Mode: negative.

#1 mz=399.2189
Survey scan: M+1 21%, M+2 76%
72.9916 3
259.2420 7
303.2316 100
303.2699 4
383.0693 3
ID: Tentative formulas, best first: C21H35O5S- (score 0.30, explains 70%). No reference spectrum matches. Observed at 1.8 min. Energy setting: 30.

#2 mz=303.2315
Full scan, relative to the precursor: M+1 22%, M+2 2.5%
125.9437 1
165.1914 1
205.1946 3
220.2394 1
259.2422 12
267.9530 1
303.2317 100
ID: Tentatively the lipid FA 20:4 (C20H32O2, [M-H]-). Estimated probability 0.59. Observed at 1.8 min. Energy setting: 30.
Peak assignments: m/z 205.1946 C15H25- (loss of C5H6O2); m/z 259.2422 C19H31- (loss of CO2); m/z 303.2317 precursor

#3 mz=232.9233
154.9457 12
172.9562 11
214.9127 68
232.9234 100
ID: Likely inorganic or metal-containing ion. Estimated probability 0.80. Observed at 1.9 min. Energy setting: 30.

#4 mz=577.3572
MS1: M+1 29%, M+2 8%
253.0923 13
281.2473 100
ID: Tentative composition C29H53O11-. Estimated probability 0.76. Observed at 1.9 min. Energy setting: 30.
Peak assignments: m/z 253.0923 C9H17O8-; m/z 281.2473 C18H33O2-

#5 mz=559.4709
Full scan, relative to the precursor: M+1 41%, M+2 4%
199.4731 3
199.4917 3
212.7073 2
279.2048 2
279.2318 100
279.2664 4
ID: Tentative composition C36H63O4-. Estimated probability 0.73. Observed at 1.9 min. Energy setting: 30.
Peak assignments: m/z 279.2318 C18H31O2-

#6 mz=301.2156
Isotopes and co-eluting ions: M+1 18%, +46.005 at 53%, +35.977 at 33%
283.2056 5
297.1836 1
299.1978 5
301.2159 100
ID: Tentative composition C20H29O2-. A better scan would help confirm this. Observed at 1.9 min. Energy setting: 30.

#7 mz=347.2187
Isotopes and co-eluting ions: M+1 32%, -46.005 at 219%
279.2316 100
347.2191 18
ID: Tentative composition C19H32NaO4-. This ion alone may not settle the call. Estimated probability 0.61. Observed at 1.9 min. Energy setting: 30.
Peak assignments: m/z 279.2316 C18H31O2- (loss of CHNaO2); m/z 347.2191 precursor

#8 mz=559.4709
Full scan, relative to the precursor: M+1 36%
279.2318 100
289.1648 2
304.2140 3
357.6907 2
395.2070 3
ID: Tentative composition C36H63O4-. Estimated probability 0.80. Observed at 1.9 min. Energy setting: 30.
Peak assignments: m/z 279.2318 C18H31O2-

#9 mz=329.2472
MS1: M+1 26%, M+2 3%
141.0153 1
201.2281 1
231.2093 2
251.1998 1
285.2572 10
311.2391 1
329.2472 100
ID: Likely formula C22H34O2 ([M-H]-, ion C22H33O2-). Class: Fatty Acyls. Estimated probability 0.78. Observed at 2.0 min. Energy setting: 30.
Peak assignments: m/z 251.1998 C16H27O2- (loss of C6H6); m/z 285.2572 C21H33- (loss of CO2); m/z 329.2472 precursor

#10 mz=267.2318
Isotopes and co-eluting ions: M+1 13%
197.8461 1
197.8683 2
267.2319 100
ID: Ion formula C17H31O2-; adduct and structure open. A better scan would help confirm this. Observed at 2.1 min. Energy setting: 30.

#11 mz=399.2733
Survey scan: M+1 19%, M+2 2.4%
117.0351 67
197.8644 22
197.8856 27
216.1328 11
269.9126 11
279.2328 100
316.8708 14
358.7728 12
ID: Ion formula C22H39O6-; adduct and structure open. A better scan would help confirm this. Observed at 2.1 min. Energy setting: 30.

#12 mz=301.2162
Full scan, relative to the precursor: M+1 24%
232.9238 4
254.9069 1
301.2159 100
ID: Ion formula C20H29O2-; adduct and structure open. A better scan would help confirm this. Observed at 2.1 min. Energy setting: 30.

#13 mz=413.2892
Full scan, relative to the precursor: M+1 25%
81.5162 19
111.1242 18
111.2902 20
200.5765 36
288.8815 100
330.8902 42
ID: Tentative composition C23H41O6-. Some main peaks are unassigned, so the spectrum may be mixed. Observed at 2.1 min. Energy setting: 30.

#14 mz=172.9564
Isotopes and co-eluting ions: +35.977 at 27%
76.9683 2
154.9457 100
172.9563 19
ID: Tentative composition C7H3Cl2O-. May be an in-source fragment. Estimated probability 0.88. Observed at 2.2 min. Energy setting: 30.

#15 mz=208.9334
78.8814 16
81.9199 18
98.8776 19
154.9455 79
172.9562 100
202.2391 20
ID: Likely inorganic or metal-containing ion. Estimated probability 0.65. Observed at 2.2 min. Energy setting: 30.

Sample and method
Organism: Homo sapiens
Acquired on: Thermo Q Exactive Plus Orbitrap
Study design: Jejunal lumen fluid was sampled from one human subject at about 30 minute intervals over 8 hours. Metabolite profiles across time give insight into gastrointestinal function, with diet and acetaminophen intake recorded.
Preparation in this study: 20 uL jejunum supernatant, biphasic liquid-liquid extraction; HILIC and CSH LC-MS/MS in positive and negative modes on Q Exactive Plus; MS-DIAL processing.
Material: jejunum lumen supernatant
Time: time point 16
Method: CSH, negative mode
Sample metadata: factor: Time point 16
Project: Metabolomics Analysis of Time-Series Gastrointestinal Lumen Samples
